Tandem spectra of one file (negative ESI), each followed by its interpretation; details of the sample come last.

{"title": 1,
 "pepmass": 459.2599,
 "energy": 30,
 "peaks": [[434.110,24],[325.766,26],[147.883,24],[145.189,24],[59.014,100,"C2H3O2-"]]}
Interpretation: Ion formula C23H39O9-; adduct and structure open. This scan alone may not settle the call. The spectrum may be mixed. Elutes at 12.1 min.

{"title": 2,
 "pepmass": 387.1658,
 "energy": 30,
 "peaks": [[135.039,17],[128.122,15],[87.009,18,"C3H3O3-"],[59.014,100,"C2H3O2-"]]}
Interpretation: Best ion formula, uncertain: C18H27O9-. The spectrum may be mixed. Elutes at 12.1 min.

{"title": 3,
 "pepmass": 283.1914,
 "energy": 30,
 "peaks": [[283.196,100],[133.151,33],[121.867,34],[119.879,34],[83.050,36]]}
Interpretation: Best ion formula, uncertain: C16H27O4-. The spectrum may be mixed. Elutes at 12.1 min.

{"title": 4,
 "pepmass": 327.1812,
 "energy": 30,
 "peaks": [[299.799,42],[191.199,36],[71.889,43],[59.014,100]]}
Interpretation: Best ion formula, uncertain: C17H27O6-. The spectrum may be mixed. Elutes at 12.1 min.

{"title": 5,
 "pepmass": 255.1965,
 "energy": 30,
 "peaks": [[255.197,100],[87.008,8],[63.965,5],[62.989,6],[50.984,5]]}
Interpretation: Best ion formula, uncertain: C15H27O3-. The spectrum may be mixed. Elutes at 12.1 min.

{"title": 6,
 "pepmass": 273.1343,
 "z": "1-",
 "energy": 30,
 "peaks": [[273.135,100,"C13H21O6- precursor"],[213.078,77],[167.070,20],[105.980,21],[97.067,20,"C6H9O-"],[87.009,68,"C3H3O3-"],[64.885,21],[59.014,89,"C2H3O2-"]]}
Interpretation: Ion formula C13H21O6-; adduct and structure open. This scan alone may not settle the call. Elutes at 12.1 min.

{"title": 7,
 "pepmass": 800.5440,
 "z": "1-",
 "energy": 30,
 "peaks": [[800.540,23,"C43H79NO10P- precursor"],[789.655,3],[768.518,4,"C42H75NO9P- (CH4O lost)"],[754.158,3],[296.269,5],[295.264,50,"C19H35O2-"],[267.233,100,"C17H31O2-"]]}
Interpretation: Best ion formula, uncertain: C43H79NO10P-. This scan alone may not settle the call. Elutes at 12.1 min.

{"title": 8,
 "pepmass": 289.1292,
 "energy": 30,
 "peaks": [[289.127,10,"C13H21O7- precursor"],[228.977,13],[97.066,10,"C6H9O-"],[61.899,8],[59.014,100,"C2H3O2-"],[57.035,13,"C3H5O-"],[53.974,8]]}
Interpretation: Best ion formula, uncertain: C13H21O7-. Elutes at 12.1 min.

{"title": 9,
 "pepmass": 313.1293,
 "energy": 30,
 "peaks": [[91.022,39],[59.014,100,"C2H3O2-"]]}
Interpretation: Best ion formula, uncertain: C15H21O7-. This scan alone may not settle the call. The spectrum may be mixed. Elutes at 12.1 min.

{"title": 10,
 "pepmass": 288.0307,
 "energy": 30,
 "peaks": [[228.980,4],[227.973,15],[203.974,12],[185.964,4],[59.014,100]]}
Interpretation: Ranked ion formulas (unconfirmed): C11H12Cl2N3O2-, score 0.15. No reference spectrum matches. The spectrum may be mixed. Elutes at 12.1 min.

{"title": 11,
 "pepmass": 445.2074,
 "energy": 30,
 "peaks": [[305.904,25],[227.804,28],[87.009,26,"C3H3O3-"],[66.991,21],[59.014,100,"C2H3O2-"]]}
Interpretation: Best ion formula, uncertain: C21H33O10-. This scan alone may not settle the call. The spectrum may be mixed. Elutes at 12.1 min.

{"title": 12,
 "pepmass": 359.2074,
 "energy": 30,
 "peaks": [[258.020,10],[82.117,11],[63.081,13],[59.014,100,"C2H3O2-"]]}
Interpretation: Best ion formula, uncertain: C18H31O7-. The spectrum may be mixed. Elutes at 12.1 min.

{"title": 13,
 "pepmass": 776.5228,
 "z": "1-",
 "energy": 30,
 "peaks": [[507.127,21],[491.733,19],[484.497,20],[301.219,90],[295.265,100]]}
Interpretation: Best ion formula, uncertain: C44H75NO8P-. Elutes at 12.1 min.

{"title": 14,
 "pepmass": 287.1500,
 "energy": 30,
 "peaks": [[227.974,13],[203.973,6],[87.009,6,"C3H3O3-"],[59.014,100,"C2H3O2-"]]}
Interpretation: Best ion formula, uncertain: C14H23O6-. The spectrum may be mixed. Elutes at 12.1 min.

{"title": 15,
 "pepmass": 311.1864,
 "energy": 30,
 "peaks": [[283.899,65],[267.196,100,"C16H27O3- (CO2 lost)"],[223.207,96,"C15H27O- (C2O4 lost)"],[154.171,68]]}
Interpretation: Likely formula C17H28O5 ([M-H]-, ion C17H27O5-). The spectrum may be mixed. Elutes at 12.1 min.
Possible structures for C17H28O5 [M-H]- (probability): COC(C)(C)CCCC(C)CC=C(C(=O)O)C(C)=CC(=O)O (0.45) | other (0.55)

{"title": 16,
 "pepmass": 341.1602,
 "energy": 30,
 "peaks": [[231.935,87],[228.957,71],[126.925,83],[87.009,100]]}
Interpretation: Best ion formula, uncertain: C17H25O7-. The spectrum may be mixed. Elutes at 12.1 min.

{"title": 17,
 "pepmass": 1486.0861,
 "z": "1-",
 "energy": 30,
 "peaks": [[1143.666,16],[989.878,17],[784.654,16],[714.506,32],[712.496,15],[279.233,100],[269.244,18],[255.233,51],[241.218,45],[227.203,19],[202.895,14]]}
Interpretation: Best ion formula, uncertain: C82H155N2O16P2-. This ion alone may not settle the call. Elutes at 12.1 min.

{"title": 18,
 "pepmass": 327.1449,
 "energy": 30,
 "peaks": [[257.856,41],[148.880,43],[59.014,100,"C2H3O2-"],[55.019,42,"C3H3O-"]]}
Interpretation: Best ion formula, uncertain: C16H23O7-. The spectrum may be mixed. Elutes at 12.1 min.

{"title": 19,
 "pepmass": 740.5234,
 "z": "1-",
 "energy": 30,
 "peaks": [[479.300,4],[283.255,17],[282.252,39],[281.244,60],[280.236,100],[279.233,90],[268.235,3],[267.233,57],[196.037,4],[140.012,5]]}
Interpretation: Ion formula C41H75NO8P-; adduct and structure open. Some main peaks are unassigned, so the spectrum may be mixed. Elutes at 12.1 min.

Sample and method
Organism: Caenorhabditis elegans
MS platform: Thermo Orbitrap ID-X Tribrid
Study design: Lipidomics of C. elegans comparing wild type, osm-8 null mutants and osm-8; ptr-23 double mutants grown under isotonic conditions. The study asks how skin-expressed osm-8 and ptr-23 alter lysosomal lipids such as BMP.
Method: negative mode lipidomics, C18
Medium: NGM plates with OP50, 51 mM NaCl
Time: day 1 adult
Material: whole worms (day 1 adults)
Genotype: wild type
Dataset: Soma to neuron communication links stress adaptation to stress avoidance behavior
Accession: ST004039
